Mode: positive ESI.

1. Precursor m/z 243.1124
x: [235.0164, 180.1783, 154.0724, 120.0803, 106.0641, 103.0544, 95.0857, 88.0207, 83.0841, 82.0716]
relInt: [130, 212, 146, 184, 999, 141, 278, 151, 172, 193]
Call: By mass alone: 120.0803 C8H10N+, 103.0544 C8H7+, 95.0857 C7H11+. Often a marker: 120.0803 (phenylalanine immonium); isomers are possible. No confident formula. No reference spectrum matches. Eluted at 4.0 min.

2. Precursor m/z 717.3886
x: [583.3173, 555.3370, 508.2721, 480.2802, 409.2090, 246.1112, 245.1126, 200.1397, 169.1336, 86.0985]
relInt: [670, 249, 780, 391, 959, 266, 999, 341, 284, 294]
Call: Mass differences fit C6H10O5 to 555.3370. No confident formula. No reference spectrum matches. Eluted at 3.6 min.

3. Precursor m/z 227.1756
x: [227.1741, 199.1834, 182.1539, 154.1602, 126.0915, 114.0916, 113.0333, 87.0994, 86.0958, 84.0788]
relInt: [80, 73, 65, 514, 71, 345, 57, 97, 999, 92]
assignment: ["precursor", null, "C11H20NO+", null, "C7H12NO+", "C6H12NO+", null, null, "C5H12N+", null]
Call: The ion is C12H23N2O2+. A better scan would help confirm this. Eluted at 3.2 min.
Chance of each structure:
0.10 Leucylleucine, CC(C)CC(N)C(=O)NC(CC(C)C)C(=O)O as [M+H-H2O]+
0.06 Cyclo(L-leucyl-leucyl), CC(C)CC1NC(=O)C(CC(C)C)NC1=O as [M+H]+
0.05 Cyclo-(Leu-Ile), CCC(C)C1N=C(O)C(CC(C)C)N=C1O as [M+H]+
0.79 not listed

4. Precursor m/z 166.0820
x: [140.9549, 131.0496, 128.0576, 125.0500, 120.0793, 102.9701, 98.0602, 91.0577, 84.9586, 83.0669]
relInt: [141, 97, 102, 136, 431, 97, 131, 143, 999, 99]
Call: By mass alone: 98.0602 C5H8NO+. No confident formula. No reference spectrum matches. Eluted at 4.2 min.

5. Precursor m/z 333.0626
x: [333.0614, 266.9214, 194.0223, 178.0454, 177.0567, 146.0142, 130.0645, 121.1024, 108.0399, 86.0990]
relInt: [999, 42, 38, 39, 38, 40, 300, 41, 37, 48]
assignment: ["precursor", null, null, null, null, null, "C9H8N+", null, null, null]
Call: [M+Na]+ of C12H14N4O4S; best candidate, uncertain: Sulfadimethoxine, COc1cc(NS(=O)(=O)c2ccc(N)cc2)nc(OC)n1. Another ion of the same compound would help confirm this. Eluted at 3.4 min.

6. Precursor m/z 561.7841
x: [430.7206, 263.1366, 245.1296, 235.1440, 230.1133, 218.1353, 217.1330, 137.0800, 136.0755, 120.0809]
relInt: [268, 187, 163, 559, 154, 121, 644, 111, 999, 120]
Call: By mass alone: 120.0809 C8H10N+. No confident formula. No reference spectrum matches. Eluted at 2.9 min.

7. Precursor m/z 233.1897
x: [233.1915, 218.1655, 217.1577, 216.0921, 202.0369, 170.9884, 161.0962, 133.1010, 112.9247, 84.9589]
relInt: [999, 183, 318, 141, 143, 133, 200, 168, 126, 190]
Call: Tentative composition C16H25O+. Much of the strong signal is not assigned to this ion. Eluted at 4.1 min.

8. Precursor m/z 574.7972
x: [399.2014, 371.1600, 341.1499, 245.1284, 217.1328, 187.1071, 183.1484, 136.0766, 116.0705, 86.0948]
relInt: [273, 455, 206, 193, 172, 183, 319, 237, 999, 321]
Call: By mass alone: 136.0766 C8H10NO+, 116.0705 C5H10NO2+. Often a marker: 136.0766 (tyrosine immonium); isomers are possible. No confident formula. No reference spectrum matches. Eluted at 3.0 min.

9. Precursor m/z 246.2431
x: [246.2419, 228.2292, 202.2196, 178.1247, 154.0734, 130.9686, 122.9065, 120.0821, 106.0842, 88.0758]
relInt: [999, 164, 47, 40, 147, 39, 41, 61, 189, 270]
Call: The ion is C14H32NO2+. Eluted at 3.6 min.

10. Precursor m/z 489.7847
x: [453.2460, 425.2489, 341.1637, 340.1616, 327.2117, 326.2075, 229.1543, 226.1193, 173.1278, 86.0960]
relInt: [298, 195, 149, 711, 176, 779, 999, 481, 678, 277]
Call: By mass alone: 86.0960 C5H12N+. Often a marker: 86.0960 (leucine or isoleucine immonium); isomers are possible. No confident formula. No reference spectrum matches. Eluted at 2.8 min.

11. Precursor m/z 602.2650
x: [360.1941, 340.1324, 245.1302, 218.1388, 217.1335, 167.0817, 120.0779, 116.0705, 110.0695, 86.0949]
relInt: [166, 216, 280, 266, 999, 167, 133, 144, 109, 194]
assignment: [null, "C15H22N3O4S+", null, null, "C13H17N2O+", "C8H11N2O2+", null, "C5H10NO2+", null, null]
Call: Likely formula C29H39N5O7S ([M+H]+, ion C29H40N5O7S+). A better scan would help confirm this. Eluted at 3.2 min.
Chance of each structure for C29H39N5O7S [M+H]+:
0.18 CSCCC(NC(=O)C1CCC(=O)N1)C(=O)N1CCCC1C(=O)NC(Cc1ccccc1)C(=O)N1CCCC1C(=O)O (in silico)
0.82 not listed

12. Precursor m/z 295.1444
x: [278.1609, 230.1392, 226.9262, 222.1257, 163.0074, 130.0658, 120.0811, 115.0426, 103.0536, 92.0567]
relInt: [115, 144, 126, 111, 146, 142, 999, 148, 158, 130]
assignment: [null, null, null, null, null, "C9H8N+", "C8H10N+", "C8H5N+•", "C8H7+", null]
Call: Likely formula C18H18N2O2 ([M+H]+, ion C18H19N2O2+). Eluted at 3.4 min.

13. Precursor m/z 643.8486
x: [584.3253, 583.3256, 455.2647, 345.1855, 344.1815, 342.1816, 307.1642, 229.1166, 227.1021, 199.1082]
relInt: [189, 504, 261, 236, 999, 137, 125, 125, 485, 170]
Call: No confident formula. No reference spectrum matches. Eluted at 3.0 min.

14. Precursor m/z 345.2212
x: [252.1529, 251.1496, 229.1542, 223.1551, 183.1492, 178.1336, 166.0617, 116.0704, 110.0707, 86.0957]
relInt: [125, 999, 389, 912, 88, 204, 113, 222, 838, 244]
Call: Reads as magnesium adduct ion (MgC13H34N2O5Na+). Eluted at 2.7 min.

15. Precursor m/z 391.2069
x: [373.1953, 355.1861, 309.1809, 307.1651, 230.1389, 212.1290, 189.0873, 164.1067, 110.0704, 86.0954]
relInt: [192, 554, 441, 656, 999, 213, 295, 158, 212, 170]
assignment: ["C17H29N2O7+", "C17H27N2O6+", "C16H25N2O4+", "C16H23N2O4+", "C11H20NO4+", "C11H18NO3+", "C7H13N2O4+", "C10H14NO+", null, null]
Call: Likely formula C17H30N2O8 ([M+H]+, ion C17H31N2O8+). Eluted at 2.2 min.
Chance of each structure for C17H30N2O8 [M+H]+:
0.17 CC(C)CC(NCC(=O)C(O)C(O)C(O)CO)C(=O)N1CCCC1C(=O)O (in silico)
0.03 CCC(C)C(NCC(=O)C(O)C(O)C(O)CO)C(=O)N1CCCC1C(=O)O (in silico)
0.80 not listed

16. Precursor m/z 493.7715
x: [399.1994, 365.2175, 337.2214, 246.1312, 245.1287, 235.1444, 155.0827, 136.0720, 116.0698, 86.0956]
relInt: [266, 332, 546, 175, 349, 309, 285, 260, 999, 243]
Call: By mass alone: 116.0698 C5H10NO2+, 86.0956 C5H12N+. Often a marker: 86.0956 (leucine or isoleucine immonium); isomers are possible. No confident formula. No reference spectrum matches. Eluted at 3.1 min.

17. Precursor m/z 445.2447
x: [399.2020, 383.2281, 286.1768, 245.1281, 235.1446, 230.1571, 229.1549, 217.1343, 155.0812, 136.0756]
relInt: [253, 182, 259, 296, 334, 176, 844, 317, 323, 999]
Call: Mass differences fit C2H6O to 399.2020. Ranked ion formulas (unconfirmed): C23H33N4O5+ 0.12. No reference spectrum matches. Eluted at 3.1 min.

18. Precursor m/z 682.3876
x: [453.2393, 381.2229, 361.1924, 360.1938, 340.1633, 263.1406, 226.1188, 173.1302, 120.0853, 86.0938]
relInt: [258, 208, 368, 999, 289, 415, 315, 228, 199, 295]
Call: No confident formula. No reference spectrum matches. Eluted at 3.4 min.

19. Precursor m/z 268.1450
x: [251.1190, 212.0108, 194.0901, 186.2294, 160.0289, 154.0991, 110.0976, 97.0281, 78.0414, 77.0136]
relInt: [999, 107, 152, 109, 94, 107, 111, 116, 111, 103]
assignment: ["C16H15N2O+", null, null, null, null, null, null, null, null, "C4HN2+"]
Call: Tentative composition C16H18N3O+. Eluted at 3.7 min.

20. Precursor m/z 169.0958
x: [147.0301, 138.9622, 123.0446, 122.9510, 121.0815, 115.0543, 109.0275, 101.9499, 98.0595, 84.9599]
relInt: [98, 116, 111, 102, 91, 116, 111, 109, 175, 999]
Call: By mass alone: 123.0446 C7H7O2+. No confident formula. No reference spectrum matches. Eluted at 3.8 min.

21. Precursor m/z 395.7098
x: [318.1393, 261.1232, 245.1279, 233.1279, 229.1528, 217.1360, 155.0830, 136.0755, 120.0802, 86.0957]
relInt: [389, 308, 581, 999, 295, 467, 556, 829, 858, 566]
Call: By mass alone: 120.0802 C8H10N+, 86.0957 C5H12N+. Often a marker: 120.0802 (phenylalanine immonium), 86.0957 (leucine or isoleucine immonium); isomers are possible. No confident formula. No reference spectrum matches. Eluted at 3.0 min.

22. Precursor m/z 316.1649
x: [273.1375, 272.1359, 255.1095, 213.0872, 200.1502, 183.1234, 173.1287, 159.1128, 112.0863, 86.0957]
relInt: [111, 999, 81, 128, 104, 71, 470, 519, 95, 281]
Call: By mass alone: 112.0863 C5H10N3+, 86.0957 C5H12N+. Often a marker: 86.0957 (leucine or isoleucine immonium); isomers are possible. No confident formula. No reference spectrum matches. Eluted at 2.4 min.

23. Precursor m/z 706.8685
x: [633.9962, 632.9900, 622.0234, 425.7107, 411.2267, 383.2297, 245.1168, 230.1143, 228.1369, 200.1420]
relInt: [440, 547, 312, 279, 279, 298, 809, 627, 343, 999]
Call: No confident formula. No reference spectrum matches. Eluted at 3.5 min.

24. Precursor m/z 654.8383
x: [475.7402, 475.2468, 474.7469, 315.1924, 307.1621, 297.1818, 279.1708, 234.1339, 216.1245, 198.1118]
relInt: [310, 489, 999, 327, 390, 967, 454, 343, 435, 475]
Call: No confident formula. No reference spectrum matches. Eluted at 3.0 min.

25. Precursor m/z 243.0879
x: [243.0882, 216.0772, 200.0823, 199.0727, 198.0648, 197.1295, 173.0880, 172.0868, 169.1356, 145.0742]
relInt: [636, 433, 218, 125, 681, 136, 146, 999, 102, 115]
assignment: ["precursor", "C11H10N3O2+", "C11H10N3O+", null, null, null, null, "C10H10N3+", null, null]
Call: Likely lumichrome, Cc1cc2nc3[nH]c(=O)[nH]c(=O)c3nc2cc1C (C12H10N4O2, [M+H]+). A better scan would help confirm this. Eluted at 3.0 min.
Chance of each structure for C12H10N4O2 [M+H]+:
0.83 lumichrome, Cc1cc2nc3[nH]c(=O)[nH]c(=O)c3nc2cc1C
0.17 not listed

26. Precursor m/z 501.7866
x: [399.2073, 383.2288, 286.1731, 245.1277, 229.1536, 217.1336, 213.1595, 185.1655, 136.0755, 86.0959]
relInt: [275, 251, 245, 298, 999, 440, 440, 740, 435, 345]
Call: By mass alone: 86.0959 C5H12N+. Often a marker: 86.0959 (leucine or isoleucine immonium); isomers are possible. No confident formula. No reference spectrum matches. Eluted at 3.3 min.

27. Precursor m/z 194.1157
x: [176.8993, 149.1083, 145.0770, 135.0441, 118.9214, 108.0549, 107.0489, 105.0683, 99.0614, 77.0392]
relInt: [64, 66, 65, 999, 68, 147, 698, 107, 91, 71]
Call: No confident formula. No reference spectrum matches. Eluted at 3.7 min.

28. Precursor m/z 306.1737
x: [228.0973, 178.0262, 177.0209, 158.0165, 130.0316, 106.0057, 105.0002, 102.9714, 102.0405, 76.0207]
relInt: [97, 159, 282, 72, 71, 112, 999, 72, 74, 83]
assignment: [null, null, "C6H9O4S+", null, "C5H8NOS+", null, "C3H5O2S+", null, null, "C2H6NS+"]
Call: Tentative composition C14H28NO4S+. A better scan would help confirm this. Eluted at 3.9 min.

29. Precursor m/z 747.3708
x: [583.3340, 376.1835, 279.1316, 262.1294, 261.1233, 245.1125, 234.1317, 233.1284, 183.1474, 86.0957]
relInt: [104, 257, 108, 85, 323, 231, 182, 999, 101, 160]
assignment: [null, "C14H26N5O7+", null, null, "C14H17N2O3+", "C10H17N2O5+", null, "C13H17N2O2+", null, "C5H12N+"]
Call: Likely formula C39H50N6O9 ([M+H]+, ion C39H51N6O9+). Eluted at 3.5 min.

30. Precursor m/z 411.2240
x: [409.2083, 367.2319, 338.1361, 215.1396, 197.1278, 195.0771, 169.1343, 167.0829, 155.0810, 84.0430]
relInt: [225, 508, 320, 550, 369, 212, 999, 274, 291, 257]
assignment: [null, "C18H31N4O4+", "C15H20N3O6+", "C10H19N2O3+", "C10H17N2O2+", "C9H11N2O3+", "C9H17N2O+", null, "C7H11N2O2+", null]
Call: Tentative composition C19H31N4O6+. A better scan would help confirm this. Eluted at 2.9 min.

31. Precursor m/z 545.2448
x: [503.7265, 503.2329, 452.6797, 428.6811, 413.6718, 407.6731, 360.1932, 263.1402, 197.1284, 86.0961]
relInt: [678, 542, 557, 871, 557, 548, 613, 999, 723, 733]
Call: Mass differences fit C2H2O to 503.2329. By mass alone: 86.0961 C5H12N+. Often a marker: 86.0961 (leucine or isoleucine immonium); isomers are possible. No confident formula. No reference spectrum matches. Eluted at 3.0 min.

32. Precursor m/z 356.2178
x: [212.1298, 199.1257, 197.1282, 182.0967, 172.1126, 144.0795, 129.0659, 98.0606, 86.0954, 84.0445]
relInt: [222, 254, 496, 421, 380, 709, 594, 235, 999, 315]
assignment: ["C14H16N2+•", null, "C10H17N2O2+", "C13H12N+", "C12H14N+", null, "C5H9N2O2+", "C5H8NO+", "C5H12N+", "C4H6NO+"]
Call: Tentative composition C17H30N3O5+. A better scan would help confirm this. Eluted at 2.9 min.

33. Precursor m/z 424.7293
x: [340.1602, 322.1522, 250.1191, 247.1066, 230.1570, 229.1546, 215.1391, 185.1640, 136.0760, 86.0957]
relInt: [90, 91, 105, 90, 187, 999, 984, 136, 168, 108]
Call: By mass alone: 136.0760 C8H10NO+, 86.0957 C5H12N+. Often a marker: 136.0760 (tyrosine immonium); isomers are possible. No confident formula. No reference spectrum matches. Eluted at 2.6 min.

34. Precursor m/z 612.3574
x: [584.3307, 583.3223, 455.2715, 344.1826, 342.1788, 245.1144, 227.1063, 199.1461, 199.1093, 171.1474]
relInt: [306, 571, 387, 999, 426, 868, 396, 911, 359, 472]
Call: No confident formula. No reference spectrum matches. Eluted at 3.3 min.

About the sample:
Source: Cutibacterium acnes
Acquired on: maXis
Study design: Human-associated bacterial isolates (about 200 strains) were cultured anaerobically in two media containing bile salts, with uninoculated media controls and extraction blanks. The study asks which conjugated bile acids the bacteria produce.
Strain: Propionibacterium acnes HL072PA1
Material: bacterial culture
Method: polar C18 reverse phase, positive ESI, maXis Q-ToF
Medium: reinforced clostridial medium with bile salts
Extract: methanol
Time: 72 h anaerobic incubation
Project: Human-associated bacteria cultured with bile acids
